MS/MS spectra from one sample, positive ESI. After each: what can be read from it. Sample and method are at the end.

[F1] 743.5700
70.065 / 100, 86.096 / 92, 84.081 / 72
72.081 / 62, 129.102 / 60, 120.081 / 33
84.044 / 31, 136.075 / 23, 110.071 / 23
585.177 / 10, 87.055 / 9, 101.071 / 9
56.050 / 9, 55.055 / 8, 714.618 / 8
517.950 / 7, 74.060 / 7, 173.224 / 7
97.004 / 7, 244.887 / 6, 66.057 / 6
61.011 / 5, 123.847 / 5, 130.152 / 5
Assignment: Small ions: 136.075 C8H10NO+, 129.102 C6H13N2O+, 120.081 C8H10N+, 110.071 C5H8N3+, 101.071 C4H9N2O+, 87.055 C3H7N2O+, 86.096 C5H12N+, 84.081 C5H10N+, 84.044 C4H6NO+, 74.060 C3H8NO+, 72.081 C4H10N+, 70.065 C4H8N+, 56.050 C3H6N+, 55.055 C4H7+. Retention time: 242 s.

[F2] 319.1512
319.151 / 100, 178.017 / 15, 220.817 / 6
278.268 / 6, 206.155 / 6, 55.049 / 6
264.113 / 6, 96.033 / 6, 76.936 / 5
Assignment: Best ion formula, uncertain: C16H24NaO5+. This ion alone may not settle the call. Retention time: 243 s.

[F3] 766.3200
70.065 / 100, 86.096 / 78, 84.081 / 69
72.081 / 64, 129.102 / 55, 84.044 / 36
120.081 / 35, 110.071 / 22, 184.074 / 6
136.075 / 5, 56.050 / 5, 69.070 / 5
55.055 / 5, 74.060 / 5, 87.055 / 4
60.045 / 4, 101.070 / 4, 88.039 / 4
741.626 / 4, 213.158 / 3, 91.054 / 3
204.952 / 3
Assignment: Small ions: 136.075 C8H10NO+, 129.102 C6H13N2O+, 120.081 C8H10N+, 110.071 C5H8N3+, 86.096 C5H12N+, 84.081 C5H10N+, 84.044 C4H6NO+, 74.060 C3H8NO+, 72.081 C4H10N+, 70.065 C4H8N+, 69.070 C5H9+, 56.050 C3H6N+, 55.055 C4H7+. Retention time: 247 s.

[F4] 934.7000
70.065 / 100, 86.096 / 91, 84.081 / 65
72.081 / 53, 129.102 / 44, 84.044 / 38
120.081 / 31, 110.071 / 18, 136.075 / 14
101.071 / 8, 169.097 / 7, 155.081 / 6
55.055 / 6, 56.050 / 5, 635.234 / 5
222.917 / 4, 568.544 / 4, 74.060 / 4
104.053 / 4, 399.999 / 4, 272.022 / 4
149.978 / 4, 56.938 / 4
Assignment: Small ions: 169.097 C8H13N2O2+, 155.081 C7H11N2O2+, 129.102 C6H13N2O+, 120.081 C8H10N+, 110.071 C5H8N3+, 101.071 C4H9N2O+, 86.096 C5H12N+, 84.081 C5H10N+, 84.044 C4H6NO+, 72.081 C4H10N+, 70.065 C4H8N+, 56.050 C3H6N+, 55.055 C4H7+. Retention time: 250 s.

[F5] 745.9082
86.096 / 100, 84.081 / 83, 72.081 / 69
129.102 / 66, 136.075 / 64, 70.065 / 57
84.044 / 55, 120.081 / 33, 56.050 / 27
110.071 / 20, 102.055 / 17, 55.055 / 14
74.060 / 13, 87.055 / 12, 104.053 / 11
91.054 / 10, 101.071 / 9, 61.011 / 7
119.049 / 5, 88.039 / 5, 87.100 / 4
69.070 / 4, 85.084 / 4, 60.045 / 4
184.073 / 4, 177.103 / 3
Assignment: Small ions: 136.075 C8H10NO+, 129.102 C6H13N2O+, 120.081 C8H10N+, 110.071 C5H8N3+, 102.055 C4H8NO2+, 101.071 C4H9N2O+, 91.054 C7H7+, 87.055 C3H7N2O+, 86.096 C5H12N+, 84.081 C5H10N+, 84.044 C4H6NO+, 74.060 C3H8NO+, 72.081 C4H10N+, 70.065 C4H8N+, 56.050 C3H6N+, 55.055 C4H7+. Retention time: 267 s.

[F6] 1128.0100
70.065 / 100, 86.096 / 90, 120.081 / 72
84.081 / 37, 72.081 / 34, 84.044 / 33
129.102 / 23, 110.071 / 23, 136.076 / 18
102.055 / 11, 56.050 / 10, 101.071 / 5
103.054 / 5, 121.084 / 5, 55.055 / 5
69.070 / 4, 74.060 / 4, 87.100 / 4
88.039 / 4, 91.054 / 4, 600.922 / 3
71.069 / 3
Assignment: Small ions: 136.076 C8H10NO+, 129.102 C6H13N2O+, 120.081 C8H10N+, 110.071 C5H8N3+, 103.054 C8H7+, 102.055 C4H8NO2+, 101.071 C4H9N2O+, 86.096 C5H12N+, 84.081 C5H10N+, 84.044 C4H6NO+, 72.081 C4H10N+, 70.065 C4H8N+, 56.050 C3H6N+. Retention time: 275 s.

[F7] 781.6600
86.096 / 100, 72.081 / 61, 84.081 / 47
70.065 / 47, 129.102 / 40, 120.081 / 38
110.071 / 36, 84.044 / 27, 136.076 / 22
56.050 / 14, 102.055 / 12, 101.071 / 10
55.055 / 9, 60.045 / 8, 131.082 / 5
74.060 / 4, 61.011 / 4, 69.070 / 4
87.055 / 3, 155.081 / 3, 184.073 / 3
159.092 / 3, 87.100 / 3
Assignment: Small ions: 136.076 C8H10NO+, 129.102 C6H13N2O+, 120.081 C8H10N+, 110.071 C5H8N3+, 102.055 C4H8NO2+, 101.071 C4H9N2O+, 86.096 C5H12N+, 84.081 C5H10N+, 84.044 C4H6NO+, 72.081 C4H10N+, 70.065 C4H8N+, 60.045 C2H6NO+, 56.050 C3H6N+, 55.055 C4H7+. Retention time: 280 s.

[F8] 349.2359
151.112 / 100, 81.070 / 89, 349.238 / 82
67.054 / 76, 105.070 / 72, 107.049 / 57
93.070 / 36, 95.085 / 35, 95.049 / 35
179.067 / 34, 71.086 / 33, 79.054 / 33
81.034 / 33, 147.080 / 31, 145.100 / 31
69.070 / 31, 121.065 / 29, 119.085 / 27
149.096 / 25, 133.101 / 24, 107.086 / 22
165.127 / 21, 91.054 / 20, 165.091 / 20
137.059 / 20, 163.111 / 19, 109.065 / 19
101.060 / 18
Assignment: Best ion formula, uncertain: C21H33O4+. Retention time: 289 s.
Fragment ions: m/z 349.238 C21H33O4+ precursor; m/z 165.127 C11H17O+; m/z 165.091 C10H13O2+; m/z 163.111 C11H15O+; m/z 151.112 C10H15O+; m/z 149.096 C10H13O+; m/z 147.080 C10H11O+; m/z 145.100 C11H13+; m/z 137.059 C8H9O2+; m/z 133.101 C10H13+; m/z 121.065 C8H9O+; m/z 119.085 C9H11+; m/z 109.065 C7H9O+; m/z 107.086 C8H11+; m/z 107.049 C7H7O+; m/z 105.070 C8H9+; m/z 101.060 C5H9O2+; m/z 95.085 C7H11+; m/z 95.049 C6H7O+; m/z 93.070 C7H9+; m/z 91.054 C7H7+; m/z 81.070 C6H9+; m/z 81.034 C5H5O+; m/z 79.054 C6H7+; m/z 71.086 C5H11+; m/z 69.070 C5H9+; m/z 67.054 C5H7+

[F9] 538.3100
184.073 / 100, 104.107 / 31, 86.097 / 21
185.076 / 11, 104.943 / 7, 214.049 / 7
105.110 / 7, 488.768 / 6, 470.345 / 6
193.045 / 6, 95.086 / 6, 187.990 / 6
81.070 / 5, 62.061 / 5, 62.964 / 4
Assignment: A weak lead: PC 17:1;O, C25H48NO9P, [M+H]+. Retention time: 295 s.
Fragment ions: m/z 214.049 C12H8NO3+; m/z 184.073 C5H15NO4P+; m/z 104.107 C5H14NO+; m/z 95.086 C7H11+; m/z 86.097 C5H12N+; m/z 81.070 C6H9+; m/z 62.061 C2H8NO+

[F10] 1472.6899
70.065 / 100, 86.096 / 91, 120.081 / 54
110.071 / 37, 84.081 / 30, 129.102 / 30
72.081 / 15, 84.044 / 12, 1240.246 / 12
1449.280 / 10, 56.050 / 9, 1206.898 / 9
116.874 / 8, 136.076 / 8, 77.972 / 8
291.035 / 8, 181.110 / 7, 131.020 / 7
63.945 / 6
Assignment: Small ions: 136.076 C8H10NO+, 129.102 C6H13N2O+, 120.081 C8H10N+, 110.071 C5H8N3+, 86.096 C5H12N+, 84.081 C5H10N+, 84.044 C4H6NO+, 72.081 C4H10N+, 70.065 C4H8N+, 56.050 C3H6N+. Retention time: 300 s.

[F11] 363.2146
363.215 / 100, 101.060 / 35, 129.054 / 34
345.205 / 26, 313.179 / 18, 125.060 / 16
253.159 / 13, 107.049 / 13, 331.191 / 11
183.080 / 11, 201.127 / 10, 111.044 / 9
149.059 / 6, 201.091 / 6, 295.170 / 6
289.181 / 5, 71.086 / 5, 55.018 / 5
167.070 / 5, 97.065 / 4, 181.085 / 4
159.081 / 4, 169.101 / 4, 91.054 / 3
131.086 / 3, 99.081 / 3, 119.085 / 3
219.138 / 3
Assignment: Best ion formula, uncertain: C21H31O5+. A better scan would help confirm this. Retention time: 300 s.
Fragment ions: m/z 363.215 C21H31O5+ precursor; m/z 345.205 C21H29O4+ loss of H2O; m/z 331.191 C20H27O4+ loss of CH4O; m/z 313.179 C20H25O3+ loss of CH6O2; m/z 295.170 C20H23O2+ loss of CH8O3; m/z 253.159 C18H21O+; m/z 219.138 C14H19O2+; m/z 201.127 C14H17O+; m/z 201.091 C13H13O2+; m/z 183.080 C13H11O+; m/z 181.085 C10H13O3+; m/z 169.101 C13H13+; m/z 167.070 C9H11O3+; m/z 159.081 C11H11O+; m/z 149.059 C9H9O2+; m/z 131.086 C10H11+; m/z 129.054 C6H9O3+; m/z 125.060 C7H9O2+; m/z 119.085 C9H11+; m/z 111.044 C6H7O2+; m/z 107.049 C7H7O+; m/z 101.060 C5H9O2+; m/z 99.081 C6H11O+; m/z 97.065 C6H9O+; m/z 91.054 C7H7+; m/z 71.086 C5H11+; m/z 55.018 C3H3O+

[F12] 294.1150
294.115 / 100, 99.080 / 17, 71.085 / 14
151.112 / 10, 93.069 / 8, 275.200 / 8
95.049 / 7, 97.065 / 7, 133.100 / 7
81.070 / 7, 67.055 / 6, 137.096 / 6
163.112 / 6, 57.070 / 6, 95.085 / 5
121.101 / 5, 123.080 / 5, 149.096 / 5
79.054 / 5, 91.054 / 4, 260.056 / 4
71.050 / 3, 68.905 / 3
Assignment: Best ion formula, uncertain: C15H20NO3S+. Retention time: 311 s.
Fragment ions: m/z 294.115 C15H20NO3S+ precursor; m/z 163.112 C11H15O+; m/z 151.112 C10H15O+; m/z 149.096 C10H13O+; m/z 137.096 C9H13O+; m/z 133.100 C10H13+; m/z 123.080 C8H11O+; m/z 121.101 C9H13+; m/z 99.080 C6H11O+; m/z 97.065 C6H9O+; m/z 95.085 C7H11+; m/z 95.049 C6H7O+; m/z 93.069 C7H9+; m/z 91.054 C7H7+; m/z 81.070 C6H9+; m/z 79.054 C6H7+; m/z 71.085 C5H11+; m/z 71.050 C4H7O+; m/z 67.055 C5H7+; m/z 57.070 C4H9+

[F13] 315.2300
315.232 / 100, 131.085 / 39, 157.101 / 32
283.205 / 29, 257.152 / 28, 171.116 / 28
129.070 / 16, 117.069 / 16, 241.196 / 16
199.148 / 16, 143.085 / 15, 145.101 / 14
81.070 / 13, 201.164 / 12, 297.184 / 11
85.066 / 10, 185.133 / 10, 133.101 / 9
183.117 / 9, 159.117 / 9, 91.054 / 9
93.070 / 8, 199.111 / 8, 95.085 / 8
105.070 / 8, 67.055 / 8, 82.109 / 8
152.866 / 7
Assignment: Best ion formula, uncertain: C21H31O2+. A better scan would help confirm this. Retention time: 318 s.
Fragment ions: m/z 315.232 C21H31O2+ precursor; m/z 283.205 C20H27O+ loss of CH4O; m/z 241.196 C18H25+ loss of C3H6O2; m/z 201.164 C15H21+; m/z 199.148 C15H19+; m/z 199.111 C14H15O+; m/z 185.133 C14H17+; m/z 183.117 C14H15+; m/z 171.116 C13H15+; m/z 159.117 C12H15+; m/z 157.101 C12H13+; m/z 145.101 C11H13+; m/z 143.085 C11H11+; m/z 133.101 C10H13+; m/z 131.085 C10H11+; m/z 129.070 C10H9+; m/z 117.069 C9H9+; m/z 105.070 C8H9+; m/z 95.085 C7H11+; m/z 93.070 C7H9+; m/z 91.054 C7H7+; m/z 85.066 C5H9O+; m/z 81.070 C6H9+; m/z 67.055 C5H7+

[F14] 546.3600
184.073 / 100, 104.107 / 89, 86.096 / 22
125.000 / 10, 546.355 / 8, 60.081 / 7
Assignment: Small ions: 104.107 C5H14NO+, 86.096 C5H12N+, 60.081 C3H10N+. Formula candidates: C26H53NNaO9+ 0.40. Retention time: 325 s.

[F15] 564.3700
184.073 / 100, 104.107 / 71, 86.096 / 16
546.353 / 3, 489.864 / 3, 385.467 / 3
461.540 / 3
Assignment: Small ions: 104.107 C5H14NO+, 86.096 C5H12N+. Retention time: 326 s.

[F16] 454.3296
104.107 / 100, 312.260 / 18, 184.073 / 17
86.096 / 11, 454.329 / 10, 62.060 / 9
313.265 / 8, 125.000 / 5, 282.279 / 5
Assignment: Likely the lipid LPC O-14:0 (C22H48NO6P, [M+H]+). Retention time: 346 s.
Fragment ions: m/z 454.329 C22H49NO6P+ precursor; m/z 282.279 C18H36NO+; m/z 184.073 C5H15NO4P+; m/z 125.000 C2H6O4P+; m/z 104.107 C5H14NO+; m/z 86.096 C5H12N+; m/z 62.060 C2H8NO+

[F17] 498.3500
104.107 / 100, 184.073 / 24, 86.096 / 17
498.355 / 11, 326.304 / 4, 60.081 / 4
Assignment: Small ions: 104.107 C5H14NO+, 86.096 C5H12N+. Retention time: 350 s.

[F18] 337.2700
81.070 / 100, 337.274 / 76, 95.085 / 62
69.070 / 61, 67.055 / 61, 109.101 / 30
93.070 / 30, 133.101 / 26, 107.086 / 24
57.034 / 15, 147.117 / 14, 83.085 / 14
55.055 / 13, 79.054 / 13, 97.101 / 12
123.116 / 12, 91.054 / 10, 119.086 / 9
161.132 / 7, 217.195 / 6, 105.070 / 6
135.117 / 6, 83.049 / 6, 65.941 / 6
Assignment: Small ions: 135.117 C10H15+, 133.101 C10H13+, 123.116 C9H15+, 119.086 C9H11+, 109.101 C8H13+, 107.086 C8H11+, 105.070 C8H9+, 97.101 C7H13+, 95.085 C7H11+, 93.070 C7H9+, 91.054 C7H7+, 83.085 C6H11+, 83.049 C5H7O+, 81.070 C6H9+, 79.054 C6H7+, 69.070 C5H9+, 67.055 C5H7+, 57.034 C3H5O+, 55.055 C4H7+. Retention time: 352 s.

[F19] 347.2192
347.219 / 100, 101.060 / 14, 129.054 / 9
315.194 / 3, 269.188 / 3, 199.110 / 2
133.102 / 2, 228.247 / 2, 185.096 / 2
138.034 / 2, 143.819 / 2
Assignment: Best ion formula, uncertain: C19H32NaO4+. Retention time: 370 s.
Fragment ions: m/z 347.219 C19H32NaO4+ precursor; m/z 269.188 C17H26NaO+ loss of C2H6O3; m/z 199.110 C12H16NaO+; m/z 185.096 C13H13O+; m/z 133.102 C10H13+; m/z 129.054 C6H9O3+; m/z 101.060 C5H9O2+
Ranked candidates for C19H32O4 [M+Na]+: Pironetin, CC=CCC(C)C(OC)C(C)C(O)CC1OC(=O)C=CC1CC (0.16); something else (0.84)

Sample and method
Source: Mus musculus
Instrument: Q Exactive
Preparation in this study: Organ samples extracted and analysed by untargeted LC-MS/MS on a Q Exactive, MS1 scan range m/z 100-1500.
Run details: material: thymus; sex: female
Study: ABX 3D Mouse Plates 22-28
Repository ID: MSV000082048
